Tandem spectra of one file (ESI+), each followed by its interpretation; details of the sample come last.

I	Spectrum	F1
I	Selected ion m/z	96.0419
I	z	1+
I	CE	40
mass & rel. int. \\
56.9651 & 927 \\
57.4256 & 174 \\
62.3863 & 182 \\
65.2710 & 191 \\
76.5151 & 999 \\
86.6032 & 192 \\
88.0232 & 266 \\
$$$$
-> Ion formula C3H7NNaO+; adduct and structure open. Another ion of the same compound would help confirm this. Much of the strong signal is not assigned to this ion. tR 0.7 min.

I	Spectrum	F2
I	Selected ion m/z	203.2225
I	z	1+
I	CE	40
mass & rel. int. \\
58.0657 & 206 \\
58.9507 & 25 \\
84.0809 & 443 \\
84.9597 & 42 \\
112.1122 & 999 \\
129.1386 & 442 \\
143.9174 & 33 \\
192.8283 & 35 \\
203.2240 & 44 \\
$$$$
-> Spermine, NCCCNCCCCNCCCN; C10H26N4, [M+H]+. No standard was run. Class: Organonitrogen compounds. tR 0.6 min.
Assigned peaks: 58.0657 = C3H8N+; 84.0809 = C5H10N+; 129.1386 = C7H17N2+ from *CCCCNCCCN; 203.2240 = precursor
Ranked candidates for C10H26N4 [M+H]+: Spermine, NCCCNCCCCNCCCN 0.92; something else 0.08

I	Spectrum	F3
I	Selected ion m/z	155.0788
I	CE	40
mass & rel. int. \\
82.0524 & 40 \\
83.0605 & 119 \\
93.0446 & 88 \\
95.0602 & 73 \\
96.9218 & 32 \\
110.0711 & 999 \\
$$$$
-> Ion formula C5H12N2NaO2+; adduct and structure open. Another ion of the same compound would help confirm this. The spectrum may be mixed. tR 0.7 min.

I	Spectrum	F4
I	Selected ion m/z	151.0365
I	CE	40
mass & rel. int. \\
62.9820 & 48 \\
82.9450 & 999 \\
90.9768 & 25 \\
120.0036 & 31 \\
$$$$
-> Ion formula probably C6H8NaO3+. Another ion of the same compound would help confirm this. Much of the strong signal is not assigned to this ion. The spectrum may be mixed. tR 0.7 min.

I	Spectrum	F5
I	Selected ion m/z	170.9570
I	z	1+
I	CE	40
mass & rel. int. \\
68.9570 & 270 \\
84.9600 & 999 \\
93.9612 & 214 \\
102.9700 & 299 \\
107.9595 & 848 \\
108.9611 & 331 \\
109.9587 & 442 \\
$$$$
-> Reads as inorganic or metal-containing ion. tR 0.6 min.

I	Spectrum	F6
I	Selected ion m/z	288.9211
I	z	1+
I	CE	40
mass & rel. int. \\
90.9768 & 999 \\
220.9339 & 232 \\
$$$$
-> Reads as inorganic or metal-containing ion. A better scan would help confirm this. tR 0.6 min.

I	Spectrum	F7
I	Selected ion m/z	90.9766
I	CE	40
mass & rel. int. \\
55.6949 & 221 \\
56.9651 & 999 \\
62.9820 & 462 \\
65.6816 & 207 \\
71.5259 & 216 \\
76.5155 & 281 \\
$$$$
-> Reads as inorganic or metal-containing ion. A better scan would help confirm this. tR 0.7 min.

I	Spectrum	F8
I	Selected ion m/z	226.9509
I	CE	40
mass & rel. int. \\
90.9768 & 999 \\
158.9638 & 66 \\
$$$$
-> Likely salt cluster ion: C3HO4F3Na3+. tR 0.7 min.

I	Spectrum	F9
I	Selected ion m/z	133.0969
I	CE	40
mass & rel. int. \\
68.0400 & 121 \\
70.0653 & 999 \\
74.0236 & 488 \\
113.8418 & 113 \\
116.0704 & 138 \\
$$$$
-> C5H13N2O2+; most likely C5H12N2O2 as [M+H]+. No structure assigned. The spectrum may be mixed. tR 0.7 min.
Assigned peaks: 70.0653 = C4H8N+; 74.0236 = C2H4NO2+; 116.0704 = C5H10NO2+
Ranked candidates for C5H12N2O2 [M+H]+: 2,4-diaminopentanoic acid, CC(N)CC(N)C(=O)O 0.12; Ornithine, NCCCC(N)C(=O)O 0.04; something else 0.84

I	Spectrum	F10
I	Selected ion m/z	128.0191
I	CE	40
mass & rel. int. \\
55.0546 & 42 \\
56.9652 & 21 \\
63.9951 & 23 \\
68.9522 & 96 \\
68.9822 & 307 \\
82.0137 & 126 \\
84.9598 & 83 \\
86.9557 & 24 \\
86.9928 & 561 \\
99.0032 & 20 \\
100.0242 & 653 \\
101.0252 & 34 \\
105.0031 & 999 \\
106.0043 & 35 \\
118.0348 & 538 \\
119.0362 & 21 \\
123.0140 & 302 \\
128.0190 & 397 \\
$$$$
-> Likely magnesium adduct ion: MgC3H6NO3+. tR 0.6 min.

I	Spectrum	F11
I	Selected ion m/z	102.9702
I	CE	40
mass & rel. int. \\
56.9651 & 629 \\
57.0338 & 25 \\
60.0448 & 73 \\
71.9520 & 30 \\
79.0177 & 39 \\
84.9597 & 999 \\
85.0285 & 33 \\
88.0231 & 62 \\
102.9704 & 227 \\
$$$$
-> Neutral losses: H2O to 84.9597, CH2O2 to 56.9651. No formula scored well. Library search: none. tR 0.6 min.

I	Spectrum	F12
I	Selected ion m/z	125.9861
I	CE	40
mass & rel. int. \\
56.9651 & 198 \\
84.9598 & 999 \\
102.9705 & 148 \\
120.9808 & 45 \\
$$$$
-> Likely calcium adduct ion: CaC3H4NO2+. tR 0.6 min.

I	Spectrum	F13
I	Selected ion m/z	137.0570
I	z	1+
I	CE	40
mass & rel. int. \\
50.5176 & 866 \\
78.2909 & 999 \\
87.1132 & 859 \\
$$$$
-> Ion formula C6H10NaO2+; adduct and structure open. Another ion of the same compound would help confirm this. Much of the strong signal is not assigned to this ion. tR 0.7 min.

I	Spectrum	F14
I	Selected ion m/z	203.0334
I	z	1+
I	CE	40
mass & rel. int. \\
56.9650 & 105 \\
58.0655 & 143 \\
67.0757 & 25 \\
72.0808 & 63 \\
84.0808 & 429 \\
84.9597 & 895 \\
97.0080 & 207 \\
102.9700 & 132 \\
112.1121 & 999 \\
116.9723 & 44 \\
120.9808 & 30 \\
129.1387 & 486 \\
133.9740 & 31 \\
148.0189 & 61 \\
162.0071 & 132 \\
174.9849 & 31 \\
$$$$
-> Likely calcium adduct ion: CaC5H11N2O4+. A better scan would help confirm this. The spectrum may be mixed. tR 0.6 min.

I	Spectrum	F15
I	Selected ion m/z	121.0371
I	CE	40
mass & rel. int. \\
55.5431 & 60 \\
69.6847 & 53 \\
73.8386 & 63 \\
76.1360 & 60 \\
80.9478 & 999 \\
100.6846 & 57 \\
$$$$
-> Ion formula C4H6N2NaO+; adduct and structure open. Another ion of the same compound would help confirm this. Much of the strong signal is not assigned to this ion. tR 0.7 min.

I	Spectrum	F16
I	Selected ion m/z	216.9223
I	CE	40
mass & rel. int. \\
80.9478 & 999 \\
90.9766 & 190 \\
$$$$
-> Likely salt cluster ion: C2O2ClF3Na3+. tR 0.7 min.

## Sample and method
Species: Canis lupus familiaris
Mass spectrometer: Thermo Q Exactive Orbitrap
Sample: material: serum; chromatography: Reversed phase; ACE Excel 2 C18-PFP (100 x 2.1mm, 2um)
Title: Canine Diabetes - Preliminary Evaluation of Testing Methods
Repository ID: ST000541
